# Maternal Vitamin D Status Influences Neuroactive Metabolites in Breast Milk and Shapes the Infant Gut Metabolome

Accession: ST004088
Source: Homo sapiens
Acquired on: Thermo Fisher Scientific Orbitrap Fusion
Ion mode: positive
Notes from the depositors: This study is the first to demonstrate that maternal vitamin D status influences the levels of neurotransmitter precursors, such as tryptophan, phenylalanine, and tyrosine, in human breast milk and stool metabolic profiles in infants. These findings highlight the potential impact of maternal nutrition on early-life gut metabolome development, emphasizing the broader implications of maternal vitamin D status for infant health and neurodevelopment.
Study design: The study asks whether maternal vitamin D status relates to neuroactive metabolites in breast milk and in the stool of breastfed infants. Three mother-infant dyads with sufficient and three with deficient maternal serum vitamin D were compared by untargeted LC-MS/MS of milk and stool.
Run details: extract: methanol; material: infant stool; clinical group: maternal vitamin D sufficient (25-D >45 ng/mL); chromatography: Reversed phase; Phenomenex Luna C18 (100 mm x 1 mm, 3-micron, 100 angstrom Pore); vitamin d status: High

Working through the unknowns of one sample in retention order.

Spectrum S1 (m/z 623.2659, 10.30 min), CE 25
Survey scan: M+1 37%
strong (>20%):
126.0548 [C6H8NO2+],202.0777,204.0863 [C8H14NO5+],273.1344 [C14H17N4O2+],274.1380,301.1299 [C15H17N4O3+],402.1769,403.1610,420.1882 [C19H26N5O6+]
medium (5-20%):
176.0409,199.0864 [C12H11N2O+],249.1564 [C9H21N4O4+],339.8006,421.1884 [C11H29N6O11+],436.6854,490.8744,504.2115
ID: Ion formula probably C27H39N6O11+. Estimated probability 0.58.

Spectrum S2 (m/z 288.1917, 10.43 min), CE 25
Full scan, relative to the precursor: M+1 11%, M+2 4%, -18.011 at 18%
strong (>20%):
128.1070 [C7H14NO+],145.1333 [C7H17N2O+],202.0777
medium (5-20%):
74.0601 [C3H8NO+],86.0966 [C5H12N+],116.0707 [C5H10NO2+],143.1178 [C7H15N2O+],168.9049,202.1385,225.2193,243.0804,270.1820 [C13H24N3O3+ (H2O lost)],288.1914 [C13H26N3O4+ precursor]
ID: Ion C13H26N3O4+, likely [M+H]+ of C13H25N3O4; structure open. Class: Carboxylic acids and derivatives. This scan alone may not settle the call. Estimated probability 0.89.
Candidates for C13H25N3O4 [M+H]+, with the chance of each: Gly-Val-Leu, CC(C)CC(NC(=O)C(NC(=O)CN)C(C)C)C(=O)O: 26%; Gly-Val-Ile, CCC(C)C(NC(=O)C(NC(=O)CN)C(C)C)C(=O)O: 6%; not listed: 68%

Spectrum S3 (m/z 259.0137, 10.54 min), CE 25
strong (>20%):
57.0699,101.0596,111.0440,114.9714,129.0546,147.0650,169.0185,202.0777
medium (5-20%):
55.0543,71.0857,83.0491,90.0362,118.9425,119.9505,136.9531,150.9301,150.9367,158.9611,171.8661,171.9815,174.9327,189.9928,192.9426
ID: Tentative formulas, best first: C6H13O7P2+ 0.11. Fragments with one fitting formula: 101.0596 C5H9O2+, 57.0699 C4H9+, 55.0543 C4H7+. The spectrum may be mixed.

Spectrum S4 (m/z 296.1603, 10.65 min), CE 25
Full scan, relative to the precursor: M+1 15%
strong (>20%):
120.0654 [C4H10NO3+],178.0358,191.1178 [C11H15N2O+],254.1499 [C12H20N3O3+ (C2H2O lost)]
medium (5-20%):
149.1071 [C9H13N2+],152.0567,192.1211,202.0777,236.1397 [C12H18N3O2+ (C2H4O2 lost)],283.0294,296.1612 [C14H22N3O4+ precursor]
weak (<5%):
74.0602 [C3H8NO+],233.1281 [C13H17N2O2+ (CH5NO2 lost)],277.1554
ID: Ion formula probably C14H22N3O4+. Estimated probability 0.80.

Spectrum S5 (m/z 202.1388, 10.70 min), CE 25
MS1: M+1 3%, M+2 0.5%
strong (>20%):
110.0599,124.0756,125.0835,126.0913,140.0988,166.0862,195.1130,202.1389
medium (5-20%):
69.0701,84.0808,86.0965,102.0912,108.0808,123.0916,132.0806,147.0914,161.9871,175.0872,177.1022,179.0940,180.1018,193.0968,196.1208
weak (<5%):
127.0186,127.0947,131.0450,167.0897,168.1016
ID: Likely multiply charged ion. Another ion of the same compound would help confirm this. Estimated probability 0.90.

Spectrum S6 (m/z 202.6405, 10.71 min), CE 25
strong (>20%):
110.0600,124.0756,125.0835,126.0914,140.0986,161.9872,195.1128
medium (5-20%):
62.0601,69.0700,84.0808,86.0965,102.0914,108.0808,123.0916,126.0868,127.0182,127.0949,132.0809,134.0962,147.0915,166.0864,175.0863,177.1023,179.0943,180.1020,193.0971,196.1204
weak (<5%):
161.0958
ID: Unknown. The spectrum may be mixed.

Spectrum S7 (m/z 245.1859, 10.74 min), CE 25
strong (>20%):
86.0965 [C5H12N+],128.1070 [C7H14NO+],185.1284 [C9H17N2O2+ (C3H8O lost)],227.1389
medium (5-20%):
72.0445 [C3H6NO+],100.0393 [C4H6NO2+],145.1334 [C7H17N2O+],168.1019 [C9H14NO2+ (C3H11NO lost)],186.1316,228.1422
weak (<5%):
60.0445 [C2H6NO+],129.1103,186.1126 [C9H16NO3+ (C3H9N lost)],202.0777
ID: Ion formula C12H25N2O3+; adduct and structure open. Estimated probability 0.99. The spectrum may be mixed.

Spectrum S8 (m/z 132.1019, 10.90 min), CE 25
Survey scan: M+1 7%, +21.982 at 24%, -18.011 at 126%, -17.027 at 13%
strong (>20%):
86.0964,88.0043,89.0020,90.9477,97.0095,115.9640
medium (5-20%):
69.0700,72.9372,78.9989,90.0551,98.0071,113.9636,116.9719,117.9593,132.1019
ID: Ion C6H14NO2+, likely [M+H]+ of C6H13NO2; structure open. Some main peaks are unassigned, so the spectrum may be mixed.

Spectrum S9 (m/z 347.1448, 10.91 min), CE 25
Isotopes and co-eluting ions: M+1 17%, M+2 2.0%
strong (>20%):
138.0549 [C7H8NO2+],144.0654 [C6H10NO3+],168.0655 [C8H10NO3+]
medium (5-20%):
126.0548 [C6H8NO2+],139.0582,162.0761 [C6H12NO4+],169.0689,186.0759 [C8H12NO4+]
weak (<5%):
96.0443 [C5H6NO+],98.0600 [C5H8NO+],187.0795,347.1457 [C14H23N2O8+ precursor]
ID: Tentatively (NAM)-A, CC(=O)NC1C(O)OC(CO)C(O)C1OC(C)C(=O)NC(C)C(=O)O (C14H24N2O9, [M+H-H2O]+). Class: Organooxygen compounds. Estimated probability 0.50.
Candidates for C14H24N2O9 [M+H-H2O]+, with the chance of each: (NAM)-A, CC(=O)NC1C(O)OC(CO)C(O)C1OC(C)C(=O)NC(C)C(=O)O: 50%; not listed: 50%

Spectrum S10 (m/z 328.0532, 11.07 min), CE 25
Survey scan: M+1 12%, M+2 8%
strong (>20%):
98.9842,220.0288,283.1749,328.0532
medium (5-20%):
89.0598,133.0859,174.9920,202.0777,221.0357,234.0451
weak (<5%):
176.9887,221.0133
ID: Fragments with one fitting formula: 89.0598 C4H9O2+.

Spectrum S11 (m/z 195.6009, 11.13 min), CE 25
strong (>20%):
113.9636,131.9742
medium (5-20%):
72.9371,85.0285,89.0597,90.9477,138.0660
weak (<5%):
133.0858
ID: Likely inorganic or metal-containing ion. Estimated probability 0.65. The spectrum may be mixed.

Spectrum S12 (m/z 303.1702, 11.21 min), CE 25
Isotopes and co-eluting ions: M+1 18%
strong (>20%):
159.0916 [C10H11N2+],180.1018 [C10H14NO2+]
medium (5-20%):
116.0706 [C5H10NO2+],124.0756 [C7H10NO+],160.0952,170.0599 [C11H8NO+],181.1053,285.1231,286.1269,303.1703 [C17H23N2O3+ precursor]
weak (<5%):
109.0649 [C7H9O+],132.0807 [C9H10N+],202.0777
ID: Ion formula probably C17H23N2O3+. Estimated probability 0.53.

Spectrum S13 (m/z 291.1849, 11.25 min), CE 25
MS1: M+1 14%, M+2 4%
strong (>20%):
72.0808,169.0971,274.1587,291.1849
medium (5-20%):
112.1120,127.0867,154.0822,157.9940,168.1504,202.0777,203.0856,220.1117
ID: Tentative formulas, best first: C12H27N4O2S+ 0.08. Precursor loses NH3 to 274.1587. Fragments with one fitting formula: 127.0867 C6H11N2O+, 112.1120 C7H14N+, 72.0808 C4H10N+.

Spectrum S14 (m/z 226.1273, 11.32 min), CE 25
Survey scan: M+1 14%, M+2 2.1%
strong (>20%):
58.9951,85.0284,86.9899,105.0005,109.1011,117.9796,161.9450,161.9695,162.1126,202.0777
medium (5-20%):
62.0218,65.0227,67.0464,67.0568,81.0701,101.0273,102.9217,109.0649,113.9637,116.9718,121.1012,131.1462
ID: Fragments with one fitting formula: 162.1126 C7H16NO3+, 121.1012 C9H13+, 109.1011 C8H13+, 109.0649 C7H9O+, 81.0701 C6H9+.

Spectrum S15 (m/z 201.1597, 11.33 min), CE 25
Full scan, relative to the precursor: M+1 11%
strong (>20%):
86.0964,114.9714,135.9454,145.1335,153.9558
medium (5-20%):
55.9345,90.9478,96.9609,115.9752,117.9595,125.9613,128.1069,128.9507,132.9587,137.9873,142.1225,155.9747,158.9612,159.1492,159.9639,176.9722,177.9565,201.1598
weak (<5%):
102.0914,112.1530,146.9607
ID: Ion formula C10H21N2O2+; adduct and structure open. This scan alone may not settle the call. Some main peaks are unassigned, so the spectrum may be mixed.

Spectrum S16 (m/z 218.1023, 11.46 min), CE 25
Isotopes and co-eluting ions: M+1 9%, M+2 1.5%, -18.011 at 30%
strong (>20%):
72.0808 [C4H10N+ valine immonium],100.0393 [C4H6NO2+],101.0232 [C4H5O3+ (*C(=O)CCC(=O)O)],118.0860 [C5H12NO2+ (*NC(C(=O)O)C(C)C)],154.0861 [C8H12NO2+ (CH2O2 + H2O lost)],172.0968 [C8H14NO3+ (CH2O2 lost)],200.0917 [C9H14NO4+ (H2O lost)]
medium (5-20%):
55.0543 [C4H7+],73.0283 [C3H5O2+],86.0966 [C5H12N+],130.0654,202.0777
weak (<5%):
162.0117
ID: [M+H]+ of C9H15NO5, probably 2-(3-carboxypropanoylamino)-3-methylbutanoic acid, CC(C)C(NC(=O)CCC(=O)O)C(=O)O. Class: Carboxylic acids and derivatives. Estimated probability 0.72.
Candidates for C9H15NO5 [M+H]+, with the chance of each: 2-(3-carboxypropanoylamino)-3-methylbutanoic acid, CC(C)C(NC(=O)CCC(=O)O)C(=O)O: 72%; not listed: 28%

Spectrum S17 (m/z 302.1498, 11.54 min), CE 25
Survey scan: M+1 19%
strong (>20%):
159.0917 [C10H11N2+],180.1018 [C10H14NO2+],285.1233 [C16H17N2O3+ (NH3 lost)]
medium (5-20%):
70.0653 [C4H8N+],114.0550 [C5H8NO2+],116.0706 [C5H10NO2+],124.0757 [C7H10NO+],130.0652 [C9H8N+],132.0808 [C9H10N+],143.1178 [C7H15N2O+],144.0809 [C10H10N+],170.0600 [C11H8NO+],286.1261,302.1497 [C16H20N3O3+ precursor]
weak (<5%):
86.0965 [C5H12N+],202.0777
ID: [M+H]+ of C16H19N3O3; probably trp-pro, NC(Cc1c[nH]c2ccccc12)C(=O)N1CCCC1C(=O)O or a near isomer. Class: Carboxylic acids and derivatives. Estimated probability 0.84.
Candidates for C16H19N3O3 [M+H]+, with the chance of each: trp-pro, NC(Cc1c[nH]c2ccccc12)C(=O)N1CCCC1C(=O)O: 84%; not listed: 16%

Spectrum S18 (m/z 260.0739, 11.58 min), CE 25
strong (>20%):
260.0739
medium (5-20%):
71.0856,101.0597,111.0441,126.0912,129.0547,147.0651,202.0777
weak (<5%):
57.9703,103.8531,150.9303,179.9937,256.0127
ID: Tentative formulas, best first: C8H15NNaO7+ 0.66. If right, neutral C8H15NO7, [M+Na]+. Under C8H15NNaO7+: main product ions: 147.0651 C6H11O4+, 129.0547 C6H9O3+, 111.0441 C6H7O2+, 101.0597 C5H9O2+, 71.0856 C5H11+. The spectrum may be mixed.

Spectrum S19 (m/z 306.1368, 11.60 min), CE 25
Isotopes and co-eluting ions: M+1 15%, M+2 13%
strong (>20%):
107.0855 [C8H11+],149.0960 [C10H13O+],167.1067 [C10H15O2+],289.1104 [C13H21O5S+ (NH3 lost)],306.1373 [C13H24NO5S+ precursor]
medium (5-20%):
79.0543 [C6H7+],81.0700 [C6H9+],88.0394 [C3H6NO2+],93.0700 [C7H9+],105.0699 [C8H9+],121.1011 [C9H13+],122.0268 [C3H8NO2S+],123.0803 [C8H11O+],131.0856 [C10H11+],134.0268 [C4H8NO2S+],139.0577 [C8H11S+],141.0908 [C8H13O2+],150.0993,171.0141,185.1172 [C10H17O3+],202.0777,239.1133,242.1207 [C12H20NO2S+ (CH2O2 + H2O lost)],288.1265 [C13H22NO4S+ (H2O lost)]
weak (<5%):
95.0857 [C7H11+],155.0187,199.0787 [C10H15O2S+],271.0990 [C13H19O4S+ (H2O + NH3 lost)]
ID: Ion C13H24NO5S+, likely [M+H]+ of C13H23NO5S; structure open. Class: Carboxylic acids and derivatives. Estimated probability 0.90.
